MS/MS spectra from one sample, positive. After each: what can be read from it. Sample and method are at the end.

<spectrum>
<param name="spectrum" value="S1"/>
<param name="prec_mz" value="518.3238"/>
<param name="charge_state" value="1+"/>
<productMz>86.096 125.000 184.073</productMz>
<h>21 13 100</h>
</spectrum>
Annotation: Likely formula C26H48NO7P ([M+H]+, ion C26H49NO7P+). Class: Glycerophospholipids. Confidence 0.78. Elutes at 684 s.

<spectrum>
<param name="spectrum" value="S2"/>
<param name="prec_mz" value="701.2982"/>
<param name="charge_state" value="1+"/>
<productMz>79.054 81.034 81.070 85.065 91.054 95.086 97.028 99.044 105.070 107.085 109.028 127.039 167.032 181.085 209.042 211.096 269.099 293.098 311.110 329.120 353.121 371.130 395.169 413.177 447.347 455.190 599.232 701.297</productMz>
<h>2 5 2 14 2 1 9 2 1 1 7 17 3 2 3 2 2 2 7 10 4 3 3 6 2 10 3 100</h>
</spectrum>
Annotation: Peaks explained: 329.120 C13H22NaO8+, 127.039 C6H7O3+, 97.028 C5H5O2+, 85.065 C5H9O+. Likely formula C31H50O16 ([M+Na]+, ion C31H50NaO16+). Confidence 0.83. Elutes at 688 s.

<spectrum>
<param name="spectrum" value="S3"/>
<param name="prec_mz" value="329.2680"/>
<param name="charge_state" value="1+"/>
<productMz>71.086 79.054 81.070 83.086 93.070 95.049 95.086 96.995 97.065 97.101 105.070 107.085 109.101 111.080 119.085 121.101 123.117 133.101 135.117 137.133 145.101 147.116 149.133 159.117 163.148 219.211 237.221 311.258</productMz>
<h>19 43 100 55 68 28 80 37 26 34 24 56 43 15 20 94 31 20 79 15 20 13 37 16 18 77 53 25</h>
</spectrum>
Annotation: Precursor loses H2O to 311.258. Likely formula C19H36O4 ([M+H]+, ion C19H37O4+). Confidence 0.97. Elutes at 689 s.

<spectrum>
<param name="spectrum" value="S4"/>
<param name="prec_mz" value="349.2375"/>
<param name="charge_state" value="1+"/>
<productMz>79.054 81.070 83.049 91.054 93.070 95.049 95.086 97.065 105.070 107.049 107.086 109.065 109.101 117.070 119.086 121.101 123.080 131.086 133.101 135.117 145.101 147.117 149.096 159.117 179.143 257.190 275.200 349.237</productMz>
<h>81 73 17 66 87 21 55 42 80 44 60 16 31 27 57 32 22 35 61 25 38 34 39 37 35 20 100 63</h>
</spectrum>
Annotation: Main product ions: 275.200 C18H27O2+, 93.070 C7H9+. Tentatively the lipid MG 18:4;O (C21H34O5, [M+H-H2O]+). Confidence 0.58. Elutes at 694 s.

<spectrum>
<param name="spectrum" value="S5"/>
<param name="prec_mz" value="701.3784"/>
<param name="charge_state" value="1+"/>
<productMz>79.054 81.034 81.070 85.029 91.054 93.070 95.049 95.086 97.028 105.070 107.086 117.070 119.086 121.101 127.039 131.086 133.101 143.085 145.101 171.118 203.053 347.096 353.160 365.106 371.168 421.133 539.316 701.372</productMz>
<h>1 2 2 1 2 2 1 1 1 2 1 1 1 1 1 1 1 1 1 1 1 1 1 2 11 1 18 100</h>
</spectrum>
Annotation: Small ions: 133.101 C10H13+, 105.070 C8H9+, 95.086 C7H11+, 93.070 C7H9+, 91.054 C7H7+, 81.070 C6H9+, 81.034 C5H5O+, 79.054 C6H7+. Elutes at 699 s.

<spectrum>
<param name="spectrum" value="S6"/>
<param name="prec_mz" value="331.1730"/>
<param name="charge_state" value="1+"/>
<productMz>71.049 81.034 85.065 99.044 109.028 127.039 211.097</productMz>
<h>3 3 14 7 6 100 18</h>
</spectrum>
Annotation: Small ions: 127.039 C6H7O3+, 109.028 C6H5O2+, 99.044 C5H7O2+, 85.065 C5H9O+. Candidate ion formulas, none certain: C14H28NaO7+ 0.24. Elutes at 702 s.

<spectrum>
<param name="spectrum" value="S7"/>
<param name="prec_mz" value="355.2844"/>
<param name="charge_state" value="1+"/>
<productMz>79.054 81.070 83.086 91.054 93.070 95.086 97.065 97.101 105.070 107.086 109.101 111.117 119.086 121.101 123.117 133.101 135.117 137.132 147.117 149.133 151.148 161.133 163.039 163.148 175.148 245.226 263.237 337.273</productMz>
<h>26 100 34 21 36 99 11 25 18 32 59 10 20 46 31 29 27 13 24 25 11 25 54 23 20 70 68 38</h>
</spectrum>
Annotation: Precursor loses H2O to 337.273. Likely formula C21H38O4 ([M+H]+, ion C21H39O4+). Confidence 0.95. Elutes at 706 s.

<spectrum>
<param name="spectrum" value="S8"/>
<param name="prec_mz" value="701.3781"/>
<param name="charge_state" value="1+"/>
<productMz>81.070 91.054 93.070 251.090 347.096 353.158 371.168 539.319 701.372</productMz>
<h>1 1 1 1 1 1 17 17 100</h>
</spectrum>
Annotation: Small ions: 81.070 C6H9+. Candidate ion formulas, none certain: C37H59NaO9P+ 0.23. Elutes at 708 s.

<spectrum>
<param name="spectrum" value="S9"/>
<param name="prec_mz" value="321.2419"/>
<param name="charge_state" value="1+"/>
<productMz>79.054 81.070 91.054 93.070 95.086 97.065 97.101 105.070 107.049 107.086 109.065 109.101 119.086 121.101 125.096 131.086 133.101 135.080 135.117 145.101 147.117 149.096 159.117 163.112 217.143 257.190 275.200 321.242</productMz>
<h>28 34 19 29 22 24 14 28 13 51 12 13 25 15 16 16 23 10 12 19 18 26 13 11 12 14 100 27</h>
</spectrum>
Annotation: Precursor loses C2H6O to 275.200. Fragment formulas: 275.200 C18H27O2+, 107.086 C8H11+. Tentatively the lipid FA 18:4;O ethyl ester (C20H32O3, [M+H]+). Confidence 0.69. Elutes at 709 s.

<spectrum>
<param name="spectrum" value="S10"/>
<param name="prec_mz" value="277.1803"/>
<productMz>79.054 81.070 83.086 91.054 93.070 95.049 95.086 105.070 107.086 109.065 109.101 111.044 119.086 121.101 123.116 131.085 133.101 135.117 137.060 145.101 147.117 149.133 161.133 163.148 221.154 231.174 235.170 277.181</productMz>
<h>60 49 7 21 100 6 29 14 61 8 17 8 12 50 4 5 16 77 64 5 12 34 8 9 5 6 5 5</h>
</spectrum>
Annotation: Ion formula probably C17H25O3+. Confidence 0.79. Elutes at 711 s.

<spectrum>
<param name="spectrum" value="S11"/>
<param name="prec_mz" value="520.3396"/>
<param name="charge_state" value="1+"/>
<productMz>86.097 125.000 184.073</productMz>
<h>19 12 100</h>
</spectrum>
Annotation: Likely the lipid LPC 18:2 (C26H50NO7P, [M+H]+). Confidence 0.79. Elutes at 717 s.

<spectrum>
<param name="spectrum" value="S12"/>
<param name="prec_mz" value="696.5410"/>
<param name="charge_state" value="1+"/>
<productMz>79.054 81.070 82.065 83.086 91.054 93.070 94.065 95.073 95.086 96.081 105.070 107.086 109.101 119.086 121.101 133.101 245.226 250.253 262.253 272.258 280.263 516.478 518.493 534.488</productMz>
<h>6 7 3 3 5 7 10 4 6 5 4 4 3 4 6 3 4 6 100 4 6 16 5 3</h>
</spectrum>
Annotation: Precursor loses C6H12O6 to 516.478. Fragments: 516.478 C34H62NO2+, 262.253 C18H32N+. Tentatively the lipid HexCer 34:3;O2 (C40H73NO8, [M+H]+). Confidence 0.56. Elutes at 720 s.

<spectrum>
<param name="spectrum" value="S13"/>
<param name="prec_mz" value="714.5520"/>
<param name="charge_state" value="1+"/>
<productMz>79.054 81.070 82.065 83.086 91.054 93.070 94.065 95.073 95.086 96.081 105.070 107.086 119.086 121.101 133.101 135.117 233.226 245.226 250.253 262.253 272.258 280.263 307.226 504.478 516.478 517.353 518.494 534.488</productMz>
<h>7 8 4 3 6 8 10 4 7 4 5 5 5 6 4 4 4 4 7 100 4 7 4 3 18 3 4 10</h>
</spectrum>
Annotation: Precursor loses C6H12O6 to 534.488. Main product ions: 534.488 C34H64NO3+, 516.478 C34H62NO2+, 262.253 C18H32N+, 94.065 C6H8N+. Tentatively the lipid HexCer 34:2;O3 (C40H75NO9, [M+H]+). Confidence 0.62. Elutes at 721 s.

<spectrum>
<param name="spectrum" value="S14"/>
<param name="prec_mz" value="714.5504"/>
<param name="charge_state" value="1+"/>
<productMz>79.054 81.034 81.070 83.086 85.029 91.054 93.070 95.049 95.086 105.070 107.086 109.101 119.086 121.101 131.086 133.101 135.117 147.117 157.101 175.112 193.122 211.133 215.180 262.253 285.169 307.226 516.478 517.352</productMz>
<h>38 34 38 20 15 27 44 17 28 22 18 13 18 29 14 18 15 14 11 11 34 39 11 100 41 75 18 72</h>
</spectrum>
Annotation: Likely formula C40H75NO9 ([M+H]+, ion C40H76NO9+). Confidence 0.89. Elutes at 723 s.

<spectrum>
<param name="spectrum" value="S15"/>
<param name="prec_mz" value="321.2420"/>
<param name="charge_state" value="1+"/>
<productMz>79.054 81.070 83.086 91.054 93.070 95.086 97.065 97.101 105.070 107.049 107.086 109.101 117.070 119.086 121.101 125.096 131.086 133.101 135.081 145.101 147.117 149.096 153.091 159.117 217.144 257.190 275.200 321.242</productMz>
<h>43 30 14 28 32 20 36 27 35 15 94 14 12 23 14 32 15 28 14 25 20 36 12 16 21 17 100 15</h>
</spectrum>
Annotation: Precursor loses C2H6O to 275.200. Tentatively the lipid FA 18:4;O ethyl ester (C20H32O3, [M+H]+). Confidence 0.69. Elutes at 723 s.

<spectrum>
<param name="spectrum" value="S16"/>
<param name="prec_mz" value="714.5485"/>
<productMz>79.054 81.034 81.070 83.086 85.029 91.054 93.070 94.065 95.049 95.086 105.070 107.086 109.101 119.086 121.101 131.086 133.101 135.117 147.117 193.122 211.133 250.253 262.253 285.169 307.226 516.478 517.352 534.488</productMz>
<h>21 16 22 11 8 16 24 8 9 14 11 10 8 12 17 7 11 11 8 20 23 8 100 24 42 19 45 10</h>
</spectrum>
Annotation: Precursor loses C6H12O6 to 534.488. Likely the lipid HexCer 34:2;O3 (C40H75NO9, [M+H]+). Confidence 0.74. Elutes at 725 s.

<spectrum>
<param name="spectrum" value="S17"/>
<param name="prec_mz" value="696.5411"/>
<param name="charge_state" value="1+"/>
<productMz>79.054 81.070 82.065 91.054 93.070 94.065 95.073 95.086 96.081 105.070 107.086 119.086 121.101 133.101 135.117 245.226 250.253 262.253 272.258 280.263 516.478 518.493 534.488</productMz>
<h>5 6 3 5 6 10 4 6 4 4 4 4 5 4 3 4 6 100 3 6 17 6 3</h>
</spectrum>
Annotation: Precursor loses C6H12O6 to 516.478. Tentatively the lipid HexCer 34:3;O2 (C40H73NO8, [M+H]+). Confidence 0.56. Elutes at 728 s.

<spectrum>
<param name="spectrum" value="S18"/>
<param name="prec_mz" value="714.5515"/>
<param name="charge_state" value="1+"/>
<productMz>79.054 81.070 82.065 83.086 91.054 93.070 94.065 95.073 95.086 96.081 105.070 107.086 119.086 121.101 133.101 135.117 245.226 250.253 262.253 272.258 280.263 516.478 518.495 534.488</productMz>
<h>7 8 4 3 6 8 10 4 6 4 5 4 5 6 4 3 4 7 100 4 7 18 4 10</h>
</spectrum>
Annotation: Tentatively the lipid HexCer 34:2;O3 (C40H75NO9, [M+H]+). Confidence 0.62. Elutes at 730 s.

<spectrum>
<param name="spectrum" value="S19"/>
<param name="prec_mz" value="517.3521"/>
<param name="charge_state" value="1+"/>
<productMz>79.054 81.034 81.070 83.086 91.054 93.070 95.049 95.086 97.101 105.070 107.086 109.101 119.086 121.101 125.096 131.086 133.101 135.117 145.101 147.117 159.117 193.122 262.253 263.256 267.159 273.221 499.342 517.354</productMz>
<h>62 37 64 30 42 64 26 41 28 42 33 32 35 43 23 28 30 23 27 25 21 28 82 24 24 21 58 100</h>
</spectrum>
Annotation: Precursor loses H2O to 499.342. Fragments: 499.342 C31H47O5+, 121.101 C9H13+, 105.070 C8H9+, 93.070 C7H9+, 81.070 C6H9+, 79.054 C6H7+. Composition C31H49O6+; not identified further. Confidence 0.98. Elutes at 731 s.

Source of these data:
Organism: Solanum lycopersicum
Mass spectrometer: Q Exactive
Preparation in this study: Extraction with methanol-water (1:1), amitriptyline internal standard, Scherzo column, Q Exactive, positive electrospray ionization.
Material: Seedling
Time: 3 days post planting
Method: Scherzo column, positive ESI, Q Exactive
Extract: methanol-water (1:1)
Project: Tomato Endophyte Positive Mode
MassIVE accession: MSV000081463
